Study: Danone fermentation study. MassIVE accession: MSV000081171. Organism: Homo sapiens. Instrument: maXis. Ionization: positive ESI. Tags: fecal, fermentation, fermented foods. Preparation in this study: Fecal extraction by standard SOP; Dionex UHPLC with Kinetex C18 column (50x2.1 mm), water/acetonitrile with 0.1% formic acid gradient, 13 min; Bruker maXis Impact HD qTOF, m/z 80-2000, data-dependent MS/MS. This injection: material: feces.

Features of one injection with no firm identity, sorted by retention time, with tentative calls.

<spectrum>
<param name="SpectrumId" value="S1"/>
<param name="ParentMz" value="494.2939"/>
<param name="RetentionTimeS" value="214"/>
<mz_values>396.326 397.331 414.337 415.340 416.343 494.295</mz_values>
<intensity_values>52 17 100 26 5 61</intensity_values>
<ann>"C27H42NO+ (loss of H2O4S)" "" "C27H44NO2+ (loss of SO3)" "" "" "C27H44NO5S+ (precursor)"</ann>
</spectrum>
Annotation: Likely formula C27H43NO5S ([M+H]+, ion C27H44NO5S+).

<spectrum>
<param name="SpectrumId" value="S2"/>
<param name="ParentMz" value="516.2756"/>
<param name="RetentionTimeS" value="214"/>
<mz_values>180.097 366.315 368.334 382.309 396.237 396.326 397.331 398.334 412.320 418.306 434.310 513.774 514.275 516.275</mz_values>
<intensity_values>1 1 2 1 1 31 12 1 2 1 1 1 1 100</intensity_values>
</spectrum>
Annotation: Tentative composition C27H43NNaO5S+. This ion alone may not settle the call.

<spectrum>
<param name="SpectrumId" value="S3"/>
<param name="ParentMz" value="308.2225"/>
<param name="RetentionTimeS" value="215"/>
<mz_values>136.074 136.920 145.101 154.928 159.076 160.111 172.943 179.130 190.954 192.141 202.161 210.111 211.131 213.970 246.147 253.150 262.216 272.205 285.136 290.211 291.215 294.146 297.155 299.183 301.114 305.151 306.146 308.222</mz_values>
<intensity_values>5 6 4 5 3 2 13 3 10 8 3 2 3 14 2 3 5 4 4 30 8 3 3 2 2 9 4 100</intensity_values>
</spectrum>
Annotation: Likely formula C18H29NO3 ([M+H]+, ion C18H30NO3+).

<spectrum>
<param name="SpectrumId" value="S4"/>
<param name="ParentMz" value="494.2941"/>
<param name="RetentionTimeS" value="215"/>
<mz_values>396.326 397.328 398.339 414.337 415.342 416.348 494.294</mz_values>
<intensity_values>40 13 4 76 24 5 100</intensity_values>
<ann>"C27H42NO+ (loss of H2O4S)" "" "" "C27H44NO2+ (loss of SO3)" "" "" "C27H44NO5S+ (precursor)"</ann>
</spectrum>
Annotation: Likely formula C27H43NO5S ([M+H]+, ion C27H44NO5S+).

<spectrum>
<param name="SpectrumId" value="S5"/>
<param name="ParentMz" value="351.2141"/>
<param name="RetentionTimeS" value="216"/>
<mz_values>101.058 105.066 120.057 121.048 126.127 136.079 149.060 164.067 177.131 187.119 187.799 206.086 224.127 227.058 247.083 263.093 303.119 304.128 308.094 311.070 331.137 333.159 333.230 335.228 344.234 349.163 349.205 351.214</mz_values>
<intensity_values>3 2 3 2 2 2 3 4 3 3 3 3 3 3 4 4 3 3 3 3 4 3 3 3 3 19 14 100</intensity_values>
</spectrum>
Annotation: Tentative composition C18H32NaO5+. This scan alone may not settle the call.

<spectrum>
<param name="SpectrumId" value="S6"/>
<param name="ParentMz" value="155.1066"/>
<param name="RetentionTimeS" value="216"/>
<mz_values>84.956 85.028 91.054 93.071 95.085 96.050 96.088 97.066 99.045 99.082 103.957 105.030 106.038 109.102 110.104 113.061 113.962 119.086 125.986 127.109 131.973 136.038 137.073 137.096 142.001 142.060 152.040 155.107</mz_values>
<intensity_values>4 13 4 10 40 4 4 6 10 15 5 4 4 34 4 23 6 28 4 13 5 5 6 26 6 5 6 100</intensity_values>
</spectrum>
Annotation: Composition C9H15O2+; not identified further. This scan alone may not settle the call.

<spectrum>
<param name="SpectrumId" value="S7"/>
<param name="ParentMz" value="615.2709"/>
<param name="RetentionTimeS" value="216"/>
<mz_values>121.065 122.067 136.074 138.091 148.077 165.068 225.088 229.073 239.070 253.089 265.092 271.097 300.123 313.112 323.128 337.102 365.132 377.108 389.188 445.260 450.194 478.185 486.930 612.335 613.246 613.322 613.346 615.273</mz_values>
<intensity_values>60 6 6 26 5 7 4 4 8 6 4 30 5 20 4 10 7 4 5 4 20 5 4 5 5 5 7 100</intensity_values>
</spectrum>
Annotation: Fragments with one fitting formula: 138.091 C8H12NO+, 121.065 C8H9O+. No confident formula. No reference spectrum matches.

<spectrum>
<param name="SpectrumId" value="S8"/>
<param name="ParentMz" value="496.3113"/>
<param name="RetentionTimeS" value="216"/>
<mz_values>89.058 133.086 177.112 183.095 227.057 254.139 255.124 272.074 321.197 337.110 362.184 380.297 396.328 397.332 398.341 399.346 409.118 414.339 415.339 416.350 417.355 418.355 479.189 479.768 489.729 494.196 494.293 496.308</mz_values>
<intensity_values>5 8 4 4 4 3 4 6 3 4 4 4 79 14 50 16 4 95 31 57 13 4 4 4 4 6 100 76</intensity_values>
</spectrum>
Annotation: Tentative composition C27H46NO5S+. This scan alone may not settle the call.

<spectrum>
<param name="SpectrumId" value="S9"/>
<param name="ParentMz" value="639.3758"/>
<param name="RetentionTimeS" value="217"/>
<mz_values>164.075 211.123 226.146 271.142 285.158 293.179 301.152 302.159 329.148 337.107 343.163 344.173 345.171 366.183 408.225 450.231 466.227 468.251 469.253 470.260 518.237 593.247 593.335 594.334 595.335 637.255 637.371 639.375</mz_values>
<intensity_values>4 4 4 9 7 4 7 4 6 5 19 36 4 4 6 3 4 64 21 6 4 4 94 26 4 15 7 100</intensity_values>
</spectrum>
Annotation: Likely formula C35H50N4O7 ([M+H]+, ion C35H51N4O7+).

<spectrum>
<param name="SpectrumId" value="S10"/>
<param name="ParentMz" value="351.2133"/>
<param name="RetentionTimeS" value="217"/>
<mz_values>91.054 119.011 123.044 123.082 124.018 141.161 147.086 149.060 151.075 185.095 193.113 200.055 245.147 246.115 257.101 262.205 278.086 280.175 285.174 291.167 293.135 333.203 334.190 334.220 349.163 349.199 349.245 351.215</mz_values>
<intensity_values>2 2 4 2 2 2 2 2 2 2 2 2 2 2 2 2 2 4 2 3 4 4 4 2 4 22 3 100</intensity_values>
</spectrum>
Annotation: Tentative composition C18H32NaO5+. This scan alone may not settle the call.

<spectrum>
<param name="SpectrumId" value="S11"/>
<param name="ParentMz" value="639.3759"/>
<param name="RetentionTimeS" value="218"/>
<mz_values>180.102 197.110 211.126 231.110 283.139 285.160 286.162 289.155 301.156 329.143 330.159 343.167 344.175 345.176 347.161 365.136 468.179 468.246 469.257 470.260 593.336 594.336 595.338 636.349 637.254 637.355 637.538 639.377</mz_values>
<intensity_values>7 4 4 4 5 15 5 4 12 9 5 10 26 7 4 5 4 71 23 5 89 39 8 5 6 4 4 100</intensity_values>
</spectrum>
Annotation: Likely formula C35H50N4O7 ([M+H]+, ion C35H51N4O7+).

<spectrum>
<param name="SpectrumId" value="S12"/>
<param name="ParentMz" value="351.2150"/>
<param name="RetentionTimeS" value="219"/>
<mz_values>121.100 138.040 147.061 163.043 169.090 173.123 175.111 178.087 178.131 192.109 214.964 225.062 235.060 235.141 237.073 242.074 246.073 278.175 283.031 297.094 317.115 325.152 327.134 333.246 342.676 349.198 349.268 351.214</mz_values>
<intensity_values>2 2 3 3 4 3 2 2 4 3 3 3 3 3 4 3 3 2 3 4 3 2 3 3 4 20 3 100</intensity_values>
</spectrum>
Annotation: Tentative composition C20H31O5+. This scan alone may not settle the call.

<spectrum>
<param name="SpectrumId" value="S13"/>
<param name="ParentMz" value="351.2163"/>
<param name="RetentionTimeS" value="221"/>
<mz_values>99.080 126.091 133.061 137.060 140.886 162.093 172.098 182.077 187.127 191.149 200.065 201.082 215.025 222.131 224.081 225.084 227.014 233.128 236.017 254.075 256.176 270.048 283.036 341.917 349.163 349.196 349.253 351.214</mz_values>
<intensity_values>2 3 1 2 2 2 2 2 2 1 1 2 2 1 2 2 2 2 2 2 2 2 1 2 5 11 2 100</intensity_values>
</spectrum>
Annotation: Fragments with one fitting formula: 137.060 C8H9O2+, 126.091 C7H12NO+. No confident formula. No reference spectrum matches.

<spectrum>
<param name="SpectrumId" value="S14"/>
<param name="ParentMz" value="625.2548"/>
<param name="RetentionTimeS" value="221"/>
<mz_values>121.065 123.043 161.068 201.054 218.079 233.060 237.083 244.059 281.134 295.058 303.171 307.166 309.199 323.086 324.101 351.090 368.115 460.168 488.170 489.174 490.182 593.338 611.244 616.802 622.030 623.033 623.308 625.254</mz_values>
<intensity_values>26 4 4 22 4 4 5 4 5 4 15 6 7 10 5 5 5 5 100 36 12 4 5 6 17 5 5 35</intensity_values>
<ann>"C8H9O+" "C7H7O2+" "" "C12H9O3+" "" "C16H9O2+" "" "C13H10NO4+" "C10H21N2O7+" "" "C17H23N2O3+" "C16H23N2O4+" "" "" "C22H14NO2+" "" "" "C34H22NO+ (loss of C2H15NO7)" "C28H26NO7+ (loss of C8H11NO)" "" "" "" "" "" "" "" "" "C36H37N2O8+ (precursor)"</ann>
</spectrum>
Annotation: Likely formula C36H36N2O8 ([M+H]+, ion C36H37N2O8+).
Possible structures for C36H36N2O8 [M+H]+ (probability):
  Grossamide or its isomer, COc1cc(C2Oc3c(OC)cc(C=CC(=O)NCCc4ccc(O)cc4)cc3C2C(=O)NCCc2ccc(O)cc2)ccc1O 0.15
  COc1cc(C=C(Oc2ccc(C=CC(=O)NCCc3ccc(O)cc3)cc2OC)C(=O)NCCc2ccc(O)cc2)ccc1O 0.09
  Cannabisin D, COc1cc(C2c3cc(O)c(OC)cc3C=C(C(=O)NCCc3ccc(O)cc3)C2C(=O)NCCc2ccc(O)cc2)ccc1O 0.08
  COc1cc(C=C(C(=O)NCCc2ccc(O)cc2)C(=Cc2ccc(O)c(OC)c2)C(=O)NCCc2ccc(O)cc2)ccc1O 0.03
  not listed 0.65

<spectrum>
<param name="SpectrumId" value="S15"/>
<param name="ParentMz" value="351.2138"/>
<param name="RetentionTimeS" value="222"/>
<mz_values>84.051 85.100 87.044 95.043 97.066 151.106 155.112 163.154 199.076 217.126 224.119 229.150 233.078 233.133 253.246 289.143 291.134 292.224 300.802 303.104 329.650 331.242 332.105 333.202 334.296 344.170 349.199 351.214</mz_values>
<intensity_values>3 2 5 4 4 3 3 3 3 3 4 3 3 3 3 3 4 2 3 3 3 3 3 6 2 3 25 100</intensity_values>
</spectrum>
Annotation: Tentative composition C18H32NaO5+. This scan alone may not settle the call.

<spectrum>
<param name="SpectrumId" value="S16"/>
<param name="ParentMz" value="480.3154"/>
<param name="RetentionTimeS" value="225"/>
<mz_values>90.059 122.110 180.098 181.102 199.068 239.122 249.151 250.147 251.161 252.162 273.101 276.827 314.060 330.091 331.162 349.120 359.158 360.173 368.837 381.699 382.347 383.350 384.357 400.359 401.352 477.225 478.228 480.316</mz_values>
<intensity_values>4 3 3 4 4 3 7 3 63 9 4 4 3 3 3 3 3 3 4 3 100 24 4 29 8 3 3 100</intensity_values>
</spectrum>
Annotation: Tentative composition C27H46NO4S+. This scan alone may not settle the call.

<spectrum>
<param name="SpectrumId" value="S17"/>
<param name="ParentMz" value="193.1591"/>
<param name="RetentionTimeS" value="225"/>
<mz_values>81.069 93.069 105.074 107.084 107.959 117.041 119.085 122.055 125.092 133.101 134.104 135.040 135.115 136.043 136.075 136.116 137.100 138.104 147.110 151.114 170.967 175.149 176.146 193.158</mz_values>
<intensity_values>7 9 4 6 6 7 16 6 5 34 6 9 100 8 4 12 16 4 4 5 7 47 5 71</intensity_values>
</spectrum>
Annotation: Composition C13H21O+; not identified further. This scan alone may not settle the call.

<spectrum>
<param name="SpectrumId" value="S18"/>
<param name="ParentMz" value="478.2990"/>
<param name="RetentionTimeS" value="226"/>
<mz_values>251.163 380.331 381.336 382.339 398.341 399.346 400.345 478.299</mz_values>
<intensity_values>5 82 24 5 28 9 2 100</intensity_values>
<ann>"C15H23O3+" "C27H42N+ (loss of H2O4S)" "" "" "C27H44NO+ (loss of SO3)" "" "" "C27H44NO4S+ (precursor)"</ann>
</spectrum>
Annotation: Tentative composition C27H44NO4S+. Class: Steroids and steroid derivatives.

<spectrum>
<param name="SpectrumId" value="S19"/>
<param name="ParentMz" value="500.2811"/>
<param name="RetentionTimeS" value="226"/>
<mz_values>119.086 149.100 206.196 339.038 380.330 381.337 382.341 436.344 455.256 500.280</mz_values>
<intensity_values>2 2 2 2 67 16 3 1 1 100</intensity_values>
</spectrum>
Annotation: Tentative composition C27H43NNaO4S+.
